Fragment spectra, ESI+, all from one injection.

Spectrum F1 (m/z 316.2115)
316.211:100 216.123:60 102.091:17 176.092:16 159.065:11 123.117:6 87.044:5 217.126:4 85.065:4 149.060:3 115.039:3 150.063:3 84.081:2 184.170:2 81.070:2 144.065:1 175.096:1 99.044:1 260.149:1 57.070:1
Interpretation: [M+H]+ of C16H29NO5; best candidate, uncertain: COC(=O)CCC(=O)OCCN1C(C)(C)CC(O)CC1(C)C. Retention 1.4 min.
Structure candidates for C16H29NO5 [M+H]+, most likely first: 0.64 COC(=O)CCC(=O)OCCN1C(C)(C)CC(O)CC1(C)C; 0.06 C=C(CC(=O)OC)OOCCN1C(C)(C)CC(O)CC1(C)C; 0.03 COC(=O)CCC(=O)OCCN1C(C)(C)CCC(O)C1(C)C; 0.27 other
Fragment ions: 85.065: C5H9O+; 87.044: C4H7O2+; 102.091: C5H12NO+; 115.039: C5H7O3+; 123.117: C9H15+; 149.060: C9H9O2+; 159.065: C7H11O4+; 176.092: C7H14NO4+; 216.123: C10H18NO4+; 316.211: C16H30NO5+ (precursor)

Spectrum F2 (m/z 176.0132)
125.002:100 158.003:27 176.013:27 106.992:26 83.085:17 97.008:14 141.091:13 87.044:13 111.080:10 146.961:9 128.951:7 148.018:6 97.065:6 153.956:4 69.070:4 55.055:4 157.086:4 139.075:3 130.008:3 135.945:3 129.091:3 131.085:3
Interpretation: Mass differences fit H2O to 158.003. Retention 1.4 min.

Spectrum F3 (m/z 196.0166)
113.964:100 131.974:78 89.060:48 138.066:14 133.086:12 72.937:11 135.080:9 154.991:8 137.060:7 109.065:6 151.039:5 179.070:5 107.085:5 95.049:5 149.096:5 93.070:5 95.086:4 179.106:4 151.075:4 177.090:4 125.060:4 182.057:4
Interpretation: Reads as iron adduct ion (FeC6H10N3O+). Retention 1.4 min.

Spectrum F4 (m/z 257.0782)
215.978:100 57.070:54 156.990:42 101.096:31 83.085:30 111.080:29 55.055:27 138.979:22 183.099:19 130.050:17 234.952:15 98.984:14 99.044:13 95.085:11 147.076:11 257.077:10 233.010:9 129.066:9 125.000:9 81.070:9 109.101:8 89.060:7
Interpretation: Low-mass fragments fit 147.076 C5H11N2O3+, 130.050 C5H8NO3+, 129.066 C5H9N2O2+, 111.080 C7H11O+, 101.096 C6H13O+, 99.044 C5H7O2+, 95.085 C7H11+, 89.060 C4H9O2+, 83.085 C6H11+, 81.070 C6H9+, 57.070 C4H9+, 55.055 C4H7+. Retention 1.4 min.

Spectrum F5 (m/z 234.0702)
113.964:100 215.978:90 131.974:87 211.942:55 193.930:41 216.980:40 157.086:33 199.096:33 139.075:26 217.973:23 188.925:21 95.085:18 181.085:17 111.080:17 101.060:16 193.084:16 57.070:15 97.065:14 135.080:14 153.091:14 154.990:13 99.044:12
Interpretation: Not annotated. Retention 1.4 min.

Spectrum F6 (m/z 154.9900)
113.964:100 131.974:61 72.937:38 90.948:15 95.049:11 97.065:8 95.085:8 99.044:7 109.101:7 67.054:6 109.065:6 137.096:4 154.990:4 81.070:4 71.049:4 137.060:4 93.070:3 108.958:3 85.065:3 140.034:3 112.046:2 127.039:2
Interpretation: Reads as inorganic or metal-containing ion. Retention 1.5 min.

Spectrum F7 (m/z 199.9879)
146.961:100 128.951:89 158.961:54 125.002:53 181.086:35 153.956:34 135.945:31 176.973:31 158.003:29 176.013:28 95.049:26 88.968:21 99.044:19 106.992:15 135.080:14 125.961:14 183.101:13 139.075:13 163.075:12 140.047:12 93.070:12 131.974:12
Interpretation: Reads as iron adduct ion (FeC5H8N2O3+). Retention 1.5 min.

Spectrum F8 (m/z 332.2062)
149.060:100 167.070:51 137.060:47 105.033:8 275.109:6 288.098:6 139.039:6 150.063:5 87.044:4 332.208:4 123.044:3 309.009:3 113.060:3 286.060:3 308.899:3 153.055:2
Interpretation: C16H30NO6+; most likely C16H26O6 as [M+NH4]+. No structure assigned. This scan alone may not settle the call. Retention 1.5 min.
Fragment ions: 87.044: C4H7O2+; 105.033: C7H5O+; 137.060: C8H9O2+; 139.039: C7H7O3+; 149.060: C9H9O2+; 167.070: C9H11O3+; 332.208: C16H30NO6+ (precursor)

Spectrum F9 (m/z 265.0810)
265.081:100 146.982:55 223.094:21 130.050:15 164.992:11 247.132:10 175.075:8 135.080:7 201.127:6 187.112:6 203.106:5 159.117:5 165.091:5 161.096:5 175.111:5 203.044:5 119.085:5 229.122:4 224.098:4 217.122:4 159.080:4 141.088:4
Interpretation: [M+Na]+ of C8H19O6P; a weak lead is 2-butoxyethyl 2-hydroxyethyl hydrogen phosphate, CCCCOCCOP(=O)(O)OCCO or something close to it. Retention 1.5 min.

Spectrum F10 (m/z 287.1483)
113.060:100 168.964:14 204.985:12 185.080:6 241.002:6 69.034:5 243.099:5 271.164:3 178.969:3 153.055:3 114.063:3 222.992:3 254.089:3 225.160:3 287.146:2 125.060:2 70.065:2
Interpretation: [M+H]+ of C14H22O6; best candidate, uncertain: C=C(C)C(=O)OCCOCCOCCOC(=O)C(=C)C. Retention 1.5 min.
Structure candidates for C14H22O6 [M+H]+, most likely first: 0.52 C=C(C)C(=O)OCCOCCOCCOC(=O)C(=C)C; 0.04 CC=CC(=O)OCCOCCOCCOC(=O)C=CC; 0.44 other
Fragment ions: 69.034: C4H5O+; 113.060: C6H9O2+; 185.080: C9H13O4+; 287.146: C14H23O6+ (precursor)

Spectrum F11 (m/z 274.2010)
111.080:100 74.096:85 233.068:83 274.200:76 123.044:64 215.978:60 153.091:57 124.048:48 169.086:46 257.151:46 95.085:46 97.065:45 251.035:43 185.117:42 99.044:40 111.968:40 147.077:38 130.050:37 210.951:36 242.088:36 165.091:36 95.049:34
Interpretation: Ion formula probably C14H28NO4+. Retention 1.5 min.

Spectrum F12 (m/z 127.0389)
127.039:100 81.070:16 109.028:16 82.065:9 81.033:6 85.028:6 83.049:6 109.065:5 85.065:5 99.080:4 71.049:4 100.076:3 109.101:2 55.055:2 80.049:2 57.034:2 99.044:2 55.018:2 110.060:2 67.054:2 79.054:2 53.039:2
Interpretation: Composition C6H7O3+; not identified further. Retention 1.5 min.

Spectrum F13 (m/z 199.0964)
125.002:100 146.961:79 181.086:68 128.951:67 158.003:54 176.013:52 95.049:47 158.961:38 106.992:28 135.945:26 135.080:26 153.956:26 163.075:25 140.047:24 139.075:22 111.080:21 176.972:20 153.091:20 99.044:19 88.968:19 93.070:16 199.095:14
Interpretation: C10H15O4+; most likely C10H14O4 as [M+H]+. No structure assigned. Some main peaks are unassigned, so the spectrum may be mixed. Retention 1.5 min.

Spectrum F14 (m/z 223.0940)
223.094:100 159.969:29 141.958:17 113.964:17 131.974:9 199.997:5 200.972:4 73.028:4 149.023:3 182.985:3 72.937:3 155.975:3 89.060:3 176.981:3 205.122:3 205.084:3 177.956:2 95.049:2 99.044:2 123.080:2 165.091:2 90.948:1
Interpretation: Composition C10H16NaO4+; not identified further. This ion alone may not settle the call. Retention 1.5 min.

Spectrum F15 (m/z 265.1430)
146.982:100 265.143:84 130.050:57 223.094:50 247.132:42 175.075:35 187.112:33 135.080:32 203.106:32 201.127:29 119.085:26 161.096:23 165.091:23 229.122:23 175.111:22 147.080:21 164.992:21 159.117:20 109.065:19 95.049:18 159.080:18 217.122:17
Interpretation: C15H21O4+; most likely C15H20O4 as [M+H]+. No structure assigned. Retention 1.5 min.
Fragment ions: 95.049: C6H7O+; 109.065: C7H9O+; 119.085: C9H11+; 135.080: C9H11O+; 147.080: C10H11O+; 159.080: C11H11O+; 159.117: C12H15+; 161.096: C11H13O+; 165.091: C10H13O2+; 175.075: C11H11O2+; 175.111: C12H15O+; 187.112: C13H15O+; 201.127: C14H17O+; 203.106: C13H15O2+; 217.122: C14H17O2+; 229.122: C15H17O2+; 247.132: C15H19O3+; 265.143: C15H21O4+ (precursor)

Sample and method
Source given for the study: built environment
Mass spectrometer: Q Exactive
Preparation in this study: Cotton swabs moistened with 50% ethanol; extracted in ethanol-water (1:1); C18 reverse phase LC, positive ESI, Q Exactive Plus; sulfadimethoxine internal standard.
Material: metal surface swab
Method: C18 positive ESI Q Exactive Plus
Surface location: floor_addIfOfficeOrLab
Setting: teaching building
Extract: 50% ethanol
Data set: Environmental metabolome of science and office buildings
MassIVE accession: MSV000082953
